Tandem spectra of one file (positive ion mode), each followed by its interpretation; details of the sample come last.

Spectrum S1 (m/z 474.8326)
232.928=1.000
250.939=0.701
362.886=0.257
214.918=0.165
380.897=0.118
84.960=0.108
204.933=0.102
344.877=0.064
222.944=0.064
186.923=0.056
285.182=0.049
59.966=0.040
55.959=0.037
Reads as inorganic or metal-containing ion. It comes off at 0.2 min.

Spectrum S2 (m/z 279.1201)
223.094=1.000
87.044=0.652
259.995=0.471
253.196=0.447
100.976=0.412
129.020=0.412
Tentative composition C13H20NaO5+. This ion alone may not settle the call. Much of the strong signal is not assigned to this ion. It comes off at 1.2 min.

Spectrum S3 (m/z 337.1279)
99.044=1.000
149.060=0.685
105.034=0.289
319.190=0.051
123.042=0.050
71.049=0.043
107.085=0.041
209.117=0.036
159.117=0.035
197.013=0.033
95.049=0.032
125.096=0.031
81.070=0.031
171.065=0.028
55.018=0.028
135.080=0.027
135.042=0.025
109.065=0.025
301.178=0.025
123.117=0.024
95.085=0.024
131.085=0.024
C17H21O7+; most likely C17H20O7 as [M+H]+. No structure assigned. Class: Benzene and substituted derivatives. It comes off at 3.7 min.
Peak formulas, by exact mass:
  71.049 C4H7O+
  99.044 C5H7O2+
  105.034 C7H5O+
  107.085 C8H11+
  149.060 C9H9O2+

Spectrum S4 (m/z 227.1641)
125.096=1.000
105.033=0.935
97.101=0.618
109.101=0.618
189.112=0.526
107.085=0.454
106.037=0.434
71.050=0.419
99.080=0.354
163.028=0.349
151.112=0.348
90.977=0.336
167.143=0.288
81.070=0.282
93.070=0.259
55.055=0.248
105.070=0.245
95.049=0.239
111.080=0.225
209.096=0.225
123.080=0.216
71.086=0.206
C13H23O3+; most likely C13H22O3 as [M+H]+. No structure assigned. It comes off at 3.9 min.
Peak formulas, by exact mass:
  55.055 C4H7+
  71.050 C4H7O+
  71.086 C5H11+
  81.070 C6H9+
  93.070 C7H9+
  95.049 C6H7O+
  97.101 C7H13+
  99.080 C6H11O+
  105.033 C7H5O+
  105.070 C8H9+
  107.085 C8H11+
  109.101 C8H13+
  111.080 C7H11O+
  123.080 C8H11O+
  125.096 C8H13O+
  151.112 C10H15O+ (C3H8O2 lost)
  167.143 C11H19O+ (C2H4O2 lost)

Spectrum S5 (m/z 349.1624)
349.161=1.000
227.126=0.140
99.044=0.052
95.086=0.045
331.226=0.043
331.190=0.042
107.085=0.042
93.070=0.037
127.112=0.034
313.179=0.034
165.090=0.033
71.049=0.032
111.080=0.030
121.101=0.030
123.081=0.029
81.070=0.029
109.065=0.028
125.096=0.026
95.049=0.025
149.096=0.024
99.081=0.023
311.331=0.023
Tentative composition C17H26NaO6+. It comes off at 3.9 min.
Peak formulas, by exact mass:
  71.049 C4H7O+
  81.070 C6H9+
  93.070 C7H9+
  95.049 C6H7O+
  95.086 C7H11+
  99.044 C5H7O2+
  99.081 C6H11O+
  107.085 C8H11+
  109.065 C7H9O+
  111.080 C7H11O+
  121.101 C9H13+
  123.081 C8H11O+
  125.096 C8H13O+
  127.112 C8H15O+
  149.096 C10H13O+
  165.090 C10H13O2+
  227.126 C10H20NaO4+
  349.161 precursor

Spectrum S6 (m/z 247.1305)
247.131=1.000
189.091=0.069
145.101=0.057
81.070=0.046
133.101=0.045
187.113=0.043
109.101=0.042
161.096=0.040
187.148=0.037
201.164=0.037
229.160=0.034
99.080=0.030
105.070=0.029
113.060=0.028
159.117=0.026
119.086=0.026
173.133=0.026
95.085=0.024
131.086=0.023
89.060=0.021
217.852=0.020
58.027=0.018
Low-mass fragments fit 133.101 C10H13+, 119.086 C9H11+, 113.060 C6H9O2+, 109.101 C8H13+, 105.070 C8H9+, 99.080 C6H11O+, 95.085 C7H11+, 89.060 C4H9O2+, 81.070 C6H9+. It comes off at 4.1 min.

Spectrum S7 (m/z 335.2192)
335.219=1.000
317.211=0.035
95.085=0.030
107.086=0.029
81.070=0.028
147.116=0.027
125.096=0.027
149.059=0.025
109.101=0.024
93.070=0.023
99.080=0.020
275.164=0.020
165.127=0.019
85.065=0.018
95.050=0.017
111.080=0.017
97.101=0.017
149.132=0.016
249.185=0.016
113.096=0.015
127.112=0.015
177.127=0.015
Tentative composition C18H32NaO4+. This ion alone may not settle the call. It comes off at 4.5 min.
Peak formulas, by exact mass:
  81.070 C6H9+
  85.065 C5H9O+
  93.070 C7H9+
  95.050 C6H7O+
  95.085 C7H11+
  97.101 C7H13+
  99.080 C6H11O+
  107.086 C8H11+
  109.101 C8H13+
  111.080 C7H11O+
  113.096 C7H13O+
  125.096 C8H13O+
  127.112 C8H15O+
  147.116 C11H15+
  149.132 C11H17+
  165.127 C11H17O+
  177.127 C12H17O+
  249.185 C16H25O2+ (C2H7NaO2 lost)
  335.219 precursor

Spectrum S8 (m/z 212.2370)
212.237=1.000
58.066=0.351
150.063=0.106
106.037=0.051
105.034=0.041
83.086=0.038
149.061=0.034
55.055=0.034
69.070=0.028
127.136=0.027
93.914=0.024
C14H30N+; most likely C14H29N as [M+H]+. No structure assigned. It comes off at 4.7 min.
Peak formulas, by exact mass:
  55.055 C4H7+
  58.066 C3H8N+
  69.070 C5H9+
  83.086 C6H11+
  212.237 precursor

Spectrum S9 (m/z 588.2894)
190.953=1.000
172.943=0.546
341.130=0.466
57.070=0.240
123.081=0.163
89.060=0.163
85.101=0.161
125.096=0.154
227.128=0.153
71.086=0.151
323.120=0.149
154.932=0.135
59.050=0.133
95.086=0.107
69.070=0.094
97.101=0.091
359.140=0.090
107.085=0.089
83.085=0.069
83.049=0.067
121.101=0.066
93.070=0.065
Low-mass fragments fit 125.096 C8H13O+, 123.081 C8H11O+, 121.101 C9H13+, 107.085 C8H11+, 97.101 C7H13+, 95.086 C7H11+, 93.070 C7H9+, 89.060 C4H9O2+, 85.101 C6H13+, 83.085 C6H11+, 83.049 C5H7O+, 71.086 C5H11+, 69.070 C5H9+, 59.050 C3H7O+. It comes off at 4.7 min.

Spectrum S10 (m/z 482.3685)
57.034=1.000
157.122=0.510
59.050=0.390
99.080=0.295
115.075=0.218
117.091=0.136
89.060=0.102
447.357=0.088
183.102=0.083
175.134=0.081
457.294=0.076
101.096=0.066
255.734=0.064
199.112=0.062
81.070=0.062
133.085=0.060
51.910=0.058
C24H52NO8+; most likely C24H48O8 as [M+NH4]+. No structure assigned. Class: Organooxygen compounds. It comes off at 4.8 min.
Chance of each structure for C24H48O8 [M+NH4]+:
  C=CCOCC(C)OCC(C)OCC(C)OCC(C)OCC(C)OCC(C)OCC(C)O (in silico): 0.22
  not listed: 0.78
Peak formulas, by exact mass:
  57.034 C3H5O+
  59.050 C3H7O+
  81.070 C6H9+
  89.060 C4H9O2+
  99.080 C6H11O+
  101.096 C6H13O+
  115.075 C6H11O2+
  117.091 C6H13O2+
  133.085 C6H13O3+
  157.122 C9H17O2+
  175.134 C9H19O3+
  183.102 C10H15O3+
  199.112 C14H15O+

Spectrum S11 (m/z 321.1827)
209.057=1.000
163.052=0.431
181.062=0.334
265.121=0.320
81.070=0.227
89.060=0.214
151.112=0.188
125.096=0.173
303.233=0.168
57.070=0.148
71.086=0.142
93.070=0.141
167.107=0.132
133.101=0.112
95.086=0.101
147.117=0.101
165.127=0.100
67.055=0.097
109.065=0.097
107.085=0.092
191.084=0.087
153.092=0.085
Mass differences fit C4H8 to 265.121. Low-mass fragments fit 167.107 C10H15O2+, 165.127 C11H17O+, 151.112 C10H15O+, 147.117 C11H15+, 133.101 C10H13+, 125.096 C8H13O+, 109.065 C7H9O+, 107.085 C8H11+, 95.086 C7H11+, 93.070 C7H9+, 89.060 C4H9O2+, 81.070 C6H9+, 71.086 C5H11+, 67.055 C5H7+. It comes off at 5.0 min.

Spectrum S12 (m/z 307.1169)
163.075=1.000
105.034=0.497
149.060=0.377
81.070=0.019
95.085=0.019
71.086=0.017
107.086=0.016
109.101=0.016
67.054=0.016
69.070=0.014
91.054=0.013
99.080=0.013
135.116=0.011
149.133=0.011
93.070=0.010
Tentative composition C16H19O6+. It comes off at 5.2 min.
Peak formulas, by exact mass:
  105.034 C7H5O+
  149.060 C9H9O2+
  163.075 C10H11O2+

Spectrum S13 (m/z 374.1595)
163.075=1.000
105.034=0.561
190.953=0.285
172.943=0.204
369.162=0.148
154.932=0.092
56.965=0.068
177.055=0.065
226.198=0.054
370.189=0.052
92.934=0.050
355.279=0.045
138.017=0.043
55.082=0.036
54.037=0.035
C20H24NO6+; most likely C20H20O6 as [M+NH4]+. No structure assigned. Class: Benzene and substituted derivatives. This ion alone may not settle the call. It comes off at 5.4 min.
Peak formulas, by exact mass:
  105.034 C7H5O+
  163.075 C10H11O2+
  177.055 C10H9O3+

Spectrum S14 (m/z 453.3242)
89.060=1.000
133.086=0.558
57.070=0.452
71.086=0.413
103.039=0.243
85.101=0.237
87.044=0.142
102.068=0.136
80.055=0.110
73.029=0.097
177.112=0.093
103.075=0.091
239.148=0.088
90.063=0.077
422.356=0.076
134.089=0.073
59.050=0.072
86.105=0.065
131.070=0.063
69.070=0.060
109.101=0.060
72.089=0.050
Formula candidates: C23H49O6S+ (score 0.15, explains 79%). Low-mass fragments fit 133.086 C6H13O3+, 131.070 C6H11O3+, 109.101 C8H13+, 103.075 C5H11O2+, 103.039 C4H7O3+, 89.060 C4H9O2+, 87.044 C4H7O2+, 85.101 C6H13+, 73.029 C3H5O2+, 71.086 C5H11+, 69.070 C5H9+, 57.070 C4H9+. It comes off at 5.9 min.

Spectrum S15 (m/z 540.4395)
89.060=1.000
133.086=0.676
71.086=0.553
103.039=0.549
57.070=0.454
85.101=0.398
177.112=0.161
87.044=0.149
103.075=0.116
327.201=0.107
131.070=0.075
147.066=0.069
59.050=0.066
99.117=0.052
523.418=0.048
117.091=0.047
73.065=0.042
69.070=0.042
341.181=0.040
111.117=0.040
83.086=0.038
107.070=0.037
Low-mass fragments fit 147.066 C6H11O4+, 133.086 C6H13O3+, 131.070 C6H11O3+, 103.075 C5H11O2+, 103.039 C4H7O3+, 99.117 C7H15+, 89.060 C4H9O2+, 87.044 C4H7O2+, 85.101 C6H13+, 71.086 C5H11+, 59.050 C3H7O+, 57.070 C4H9+. It comes off at 5.9 min.

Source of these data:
Organism or sample type: Homo sapiens
Mass spectrometer: Q Exactive
Preparation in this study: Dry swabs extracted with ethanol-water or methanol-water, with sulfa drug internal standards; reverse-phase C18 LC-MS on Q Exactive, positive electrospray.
Sample: time: day 19; treatment: bacteriophage therapy with antibiotics; clinical group: Staphylococcus aureus device infection; material: nasal cavity swab; extract: ethanol-water (1:1); method: C18 reverse phase, positive ESI, Q Exactive
Title: Bacteriophage
Tags: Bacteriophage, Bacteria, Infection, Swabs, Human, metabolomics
